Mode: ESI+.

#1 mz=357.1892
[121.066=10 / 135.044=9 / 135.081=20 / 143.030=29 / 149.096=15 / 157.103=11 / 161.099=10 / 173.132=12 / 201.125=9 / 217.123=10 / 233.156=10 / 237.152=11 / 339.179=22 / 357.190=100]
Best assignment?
Best ion formula, uncertain: C18H29O7+. Another ion of the same compound would help confirm this. Eluted at 219 s.

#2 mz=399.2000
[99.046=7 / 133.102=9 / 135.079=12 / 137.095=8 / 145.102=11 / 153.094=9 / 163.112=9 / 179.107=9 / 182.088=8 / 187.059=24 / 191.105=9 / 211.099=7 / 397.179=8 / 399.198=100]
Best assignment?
By mass alone: 163.112 C11H15O+, 133.102 C10H13+. Eluted at 215 s.

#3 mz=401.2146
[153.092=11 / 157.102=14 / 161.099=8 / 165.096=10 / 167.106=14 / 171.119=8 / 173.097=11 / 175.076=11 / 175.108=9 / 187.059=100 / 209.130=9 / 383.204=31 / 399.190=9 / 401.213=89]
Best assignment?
Precursor loses H2O to 383.204. By mass alone: 157.102 C12H13+, 153.092 C9H13O2+. Eluted at 225 s.

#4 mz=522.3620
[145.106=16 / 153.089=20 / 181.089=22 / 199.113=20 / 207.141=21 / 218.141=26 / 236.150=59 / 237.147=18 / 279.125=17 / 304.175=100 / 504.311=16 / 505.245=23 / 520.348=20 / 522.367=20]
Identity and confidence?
No confident match or formula. Eluted at 228 s.

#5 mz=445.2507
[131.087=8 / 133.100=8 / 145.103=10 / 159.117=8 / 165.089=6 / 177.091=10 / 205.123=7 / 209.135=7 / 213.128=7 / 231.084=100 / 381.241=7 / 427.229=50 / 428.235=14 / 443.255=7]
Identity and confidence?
By mass alone: 159.117 C12H15+. Eluted at 229 s.

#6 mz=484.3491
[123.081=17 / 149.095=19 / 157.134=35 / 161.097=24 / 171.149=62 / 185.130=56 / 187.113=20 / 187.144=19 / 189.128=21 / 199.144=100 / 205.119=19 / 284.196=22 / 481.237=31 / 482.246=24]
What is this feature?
By mass alone: 171.149 C9H19N2O+, 157.134 C8H17N2O+, 123.081 C8H11O+. Eluted at 220 s.

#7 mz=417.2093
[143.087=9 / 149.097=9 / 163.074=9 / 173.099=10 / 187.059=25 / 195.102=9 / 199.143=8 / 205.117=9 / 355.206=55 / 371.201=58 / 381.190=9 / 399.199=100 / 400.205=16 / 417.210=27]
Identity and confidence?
Precursor loses H2O to 399.199. By mass alone: 149.097 C10H13O+. Eluted at 199 s.

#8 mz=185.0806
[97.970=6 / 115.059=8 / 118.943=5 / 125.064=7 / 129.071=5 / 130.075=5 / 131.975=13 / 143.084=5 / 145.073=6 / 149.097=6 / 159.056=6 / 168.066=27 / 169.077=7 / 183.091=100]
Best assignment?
Best ion formula, uncertain: C9H13O4+. This spectrum alone may not be enough to confirm it. Some main peaks are unassigned, so the spectrum may be mixed. Eluted at 150 s.

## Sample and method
Source: Atta texana
MS platform: maXis
Study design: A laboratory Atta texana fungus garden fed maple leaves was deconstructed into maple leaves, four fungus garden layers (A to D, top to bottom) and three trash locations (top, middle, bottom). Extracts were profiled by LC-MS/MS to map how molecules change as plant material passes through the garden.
Run details: method: C18 reversed phase LC, maXis Q-TOF, ESI positive; extract: dichloromethane-methanol (2:1); setting: trash location TT; material: ant trash material
Dataset: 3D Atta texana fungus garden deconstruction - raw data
Keywords: Atta texana, Fungus-growing Atta texana
Repository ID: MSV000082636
